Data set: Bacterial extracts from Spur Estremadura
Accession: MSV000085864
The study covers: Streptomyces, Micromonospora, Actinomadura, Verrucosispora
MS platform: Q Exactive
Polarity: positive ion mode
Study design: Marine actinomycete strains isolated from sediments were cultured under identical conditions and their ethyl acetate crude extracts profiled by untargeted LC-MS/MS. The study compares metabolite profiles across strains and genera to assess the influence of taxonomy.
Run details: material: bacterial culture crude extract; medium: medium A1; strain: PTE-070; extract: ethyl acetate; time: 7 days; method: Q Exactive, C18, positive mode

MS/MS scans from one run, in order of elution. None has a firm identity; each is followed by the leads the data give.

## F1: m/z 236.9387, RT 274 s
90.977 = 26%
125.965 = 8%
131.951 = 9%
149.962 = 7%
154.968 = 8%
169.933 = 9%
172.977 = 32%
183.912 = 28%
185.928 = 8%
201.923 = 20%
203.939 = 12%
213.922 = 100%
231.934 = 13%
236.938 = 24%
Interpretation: Likely inorganic or metal-containing ion.

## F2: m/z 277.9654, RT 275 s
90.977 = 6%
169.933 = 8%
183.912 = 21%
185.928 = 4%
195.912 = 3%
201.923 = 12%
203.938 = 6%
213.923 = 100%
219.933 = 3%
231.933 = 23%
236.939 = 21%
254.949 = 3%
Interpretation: Likely inorganic or metal-containing ion.

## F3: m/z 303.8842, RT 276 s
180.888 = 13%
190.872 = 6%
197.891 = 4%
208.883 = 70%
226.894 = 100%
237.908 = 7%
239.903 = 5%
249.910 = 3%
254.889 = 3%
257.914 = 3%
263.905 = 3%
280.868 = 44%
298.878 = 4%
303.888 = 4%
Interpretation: Likely inorganic or metal-containing ion.

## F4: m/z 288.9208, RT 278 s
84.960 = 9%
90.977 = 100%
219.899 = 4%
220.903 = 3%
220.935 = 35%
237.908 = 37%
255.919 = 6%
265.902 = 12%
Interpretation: Likely inorganic or metal-containing ion.

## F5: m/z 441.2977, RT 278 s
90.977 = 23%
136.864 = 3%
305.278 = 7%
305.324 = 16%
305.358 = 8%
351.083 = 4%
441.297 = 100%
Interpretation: Best ion formula, uncertain: C26H42NaO4+. This scan alone may not settle the call.

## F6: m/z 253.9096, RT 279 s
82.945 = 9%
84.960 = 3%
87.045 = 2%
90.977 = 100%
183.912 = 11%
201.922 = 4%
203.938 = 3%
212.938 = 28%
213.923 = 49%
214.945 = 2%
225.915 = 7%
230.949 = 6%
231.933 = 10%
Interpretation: Likely inorganic or metal-containing ion.

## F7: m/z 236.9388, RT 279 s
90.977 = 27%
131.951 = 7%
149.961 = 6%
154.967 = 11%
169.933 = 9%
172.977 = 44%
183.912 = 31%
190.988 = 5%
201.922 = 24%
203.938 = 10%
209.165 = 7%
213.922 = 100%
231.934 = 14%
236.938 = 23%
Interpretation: Likely inorganic or metal-containing ion.

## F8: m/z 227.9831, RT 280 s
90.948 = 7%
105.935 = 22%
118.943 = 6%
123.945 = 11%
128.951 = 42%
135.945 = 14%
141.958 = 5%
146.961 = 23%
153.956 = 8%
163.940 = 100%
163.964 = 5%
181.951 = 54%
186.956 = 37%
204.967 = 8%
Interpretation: Likely inorganic or metal-containing ion.
